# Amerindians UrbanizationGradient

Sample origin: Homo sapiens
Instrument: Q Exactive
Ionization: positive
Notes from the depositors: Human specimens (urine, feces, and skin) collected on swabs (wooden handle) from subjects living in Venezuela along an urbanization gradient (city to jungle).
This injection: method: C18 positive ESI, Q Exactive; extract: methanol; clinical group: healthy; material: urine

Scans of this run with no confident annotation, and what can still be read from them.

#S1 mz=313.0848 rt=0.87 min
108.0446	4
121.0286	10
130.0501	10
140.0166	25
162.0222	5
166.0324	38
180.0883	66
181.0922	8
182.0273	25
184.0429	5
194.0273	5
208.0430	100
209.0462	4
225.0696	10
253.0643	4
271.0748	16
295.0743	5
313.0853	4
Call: [M+H]+ of C13H16N2O5S, probably Acetaminophen mercapturate, CC(=O)Nc1ccc(O)c(SCC(NC(C)=O)C(=O)O)c1. Class: Carboxylic acids and derivatives. Confidence 0.72.
Peaks:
  313.0853 C13H17N2O5S+ (precursor)
  295.0743 C13H15N2O4S+ (H2O lost)
  271.0748 C11H15N2O4S+ (C2H2O lost)
  253.0643 C11H13N2O3S+ (C2H4O2 lost)
  225.0696 C10H13N2O2S+ (C3H4O3 lost)
  208.0430 C10H10NO2S+ (C3H7NO3 lost)
  194.0273 C9H8NO2S+ (C4H9NO3 lost)
  184.0429 C8H10NO2S+ (C5H7NO3 lost)
  182.0273 C8H8NO2S+ (C5H9NO3 lost)
  166.0324 C8H8NOS+ (C5H9NO4 lost)
  162.0222 C5H8NO3S+ (C8H9NO2 lost)
  140.0166 C6H6NOS+ (C7H11NO4 lost)
  130.0501 C5H8NO3+ (C8H9NO2S lost)
  121.0286 C7H5O2+ (C6H12N2O3S lost)
Chance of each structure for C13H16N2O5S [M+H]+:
  Acetaminophen mercapturate, CC(=O)Nc1ccc(O)c(SCC(NC(C)=O)C(=O)O)c1, p=0.72
  something else, p=0.28

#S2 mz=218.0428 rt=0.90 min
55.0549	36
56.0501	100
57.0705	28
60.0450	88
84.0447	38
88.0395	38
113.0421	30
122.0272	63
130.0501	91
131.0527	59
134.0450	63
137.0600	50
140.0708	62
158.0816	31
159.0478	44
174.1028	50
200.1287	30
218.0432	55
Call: The ion is C9H9NNaO4+. Another ion of the same compound would help confirm this.

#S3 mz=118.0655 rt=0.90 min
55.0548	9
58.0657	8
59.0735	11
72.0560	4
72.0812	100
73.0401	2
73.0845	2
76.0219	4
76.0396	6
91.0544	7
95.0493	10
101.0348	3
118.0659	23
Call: Tentative composition C8H8N+.
